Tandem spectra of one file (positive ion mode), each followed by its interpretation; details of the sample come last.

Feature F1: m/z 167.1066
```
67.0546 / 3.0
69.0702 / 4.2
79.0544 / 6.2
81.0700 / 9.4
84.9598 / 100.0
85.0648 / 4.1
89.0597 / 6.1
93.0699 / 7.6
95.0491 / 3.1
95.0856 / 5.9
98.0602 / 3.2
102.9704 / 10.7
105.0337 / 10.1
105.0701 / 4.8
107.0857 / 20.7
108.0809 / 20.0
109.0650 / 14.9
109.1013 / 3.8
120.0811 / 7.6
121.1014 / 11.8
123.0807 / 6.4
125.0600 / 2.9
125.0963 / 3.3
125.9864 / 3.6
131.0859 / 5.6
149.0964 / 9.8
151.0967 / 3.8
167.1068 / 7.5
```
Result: Likely formula C10H14O2 ([M+H]+, ion C10H15O2+). Some main peaks are unassigned, so the spectrum may be mixed. RT = 3.2 min

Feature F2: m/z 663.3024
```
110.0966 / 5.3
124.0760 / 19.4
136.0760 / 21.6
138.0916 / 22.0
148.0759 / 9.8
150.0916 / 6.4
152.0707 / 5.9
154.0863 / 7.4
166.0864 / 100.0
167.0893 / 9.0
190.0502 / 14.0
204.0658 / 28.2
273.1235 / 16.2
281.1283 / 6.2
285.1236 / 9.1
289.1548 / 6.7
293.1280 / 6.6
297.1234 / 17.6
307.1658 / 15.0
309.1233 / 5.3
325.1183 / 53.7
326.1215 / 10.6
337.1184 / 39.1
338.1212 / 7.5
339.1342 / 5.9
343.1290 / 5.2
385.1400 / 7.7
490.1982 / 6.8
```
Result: Likely formula C35H42N4O9 ([M+H]+, ion C35H43N4O9+). Confidence 0.74. RT = 3.3 min.
Ranked candidates for C35H42N4O9 [M+H]+: COC(=O)C1C(=O)c2c([nH]c(Cc3[nH]c(C=O)c(C)c3CCO)c2C)C1c1[nH]c(CC2NC(=O)C(CCO)=C2C)c(C)c1CCC(=O)O (in silico), p=0.13; CC(=O)CCc1c(C2c3[nH]c(Cc4[nH]c(C=O)c(C)c4CCO)c(C)c3C(=O)C2C(=O)O)[nH]c(CC2NC(=O)C(C(O)CO)=C2C)c1C, p=0.03; none of these, p=0.84
Peaks: m/z 490.1982 C27H28N3O6+; m/z 385.1400 C20H21N2O6+; m/z 343.1290 C18H19N2O5+; m/z 339.1342 C19H19N2O4+; m/z 337.1184 C19H17N2O4+; m/z 325.1183 C18H17N2O4+; m/z 309.1233 C18H17N2O3+; m/z 307.1658 C16H23N2O4+; m/z 297.1234 C17H17N2O3+; m/z 293.1280 C18H17N2O2+; m/z 289.1548 C16H21N2O3+; m/z 285.1236 C16H17N2O3+; m/z 281.1283 C17H17N2O2+; m/z 273.1235 C15H17N2O3+; m/z 204.0658 C11H10NO3+; m/z 190.0502 C10H8NO3+; m/z 166.0864 C9H12NO2+; m/z 154.0863 C8H12NO2+; m/z 152.0707 C8H10NO2+; m/z 150.0916 C9H12NO+; m/z 148.0759 C9H10NO+; m/z 138.0916 C8H12NO+; m/z 136.0760 C8H10NO+; m/z 124.0760 C7H10NO+; m/z 110.0966 C7H12N+

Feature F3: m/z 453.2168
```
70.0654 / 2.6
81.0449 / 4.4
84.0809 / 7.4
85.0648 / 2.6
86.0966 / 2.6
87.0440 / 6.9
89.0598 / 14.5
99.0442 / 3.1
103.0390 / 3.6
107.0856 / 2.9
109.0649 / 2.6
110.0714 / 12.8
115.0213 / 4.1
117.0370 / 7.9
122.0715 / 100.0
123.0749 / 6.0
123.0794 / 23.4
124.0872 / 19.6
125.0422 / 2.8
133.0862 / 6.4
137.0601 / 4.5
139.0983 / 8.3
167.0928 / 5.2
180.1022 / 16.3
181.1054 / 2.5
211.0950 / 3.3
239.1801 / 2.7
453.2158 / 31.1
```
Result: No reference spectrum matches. Ranked ion formulas (unconfirmed): C21H33N4O5S+ (96% of fragment height). Small ions: 167.0928 C7H11N4O+, 139.0983 C6H11N4+, 133.0862 C6H13O3+, 124.0872 C6H10N3+, 122.0715 C6H8N3+, 110.0714 C5H8N3+, 89.0598 C4H9O2+, 87.0440 C4H7O2+, 84.0809 C5H10N+. RT = 3.1 min

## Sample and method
Source: Homo sapiens
MS platform: Q Exactive
Study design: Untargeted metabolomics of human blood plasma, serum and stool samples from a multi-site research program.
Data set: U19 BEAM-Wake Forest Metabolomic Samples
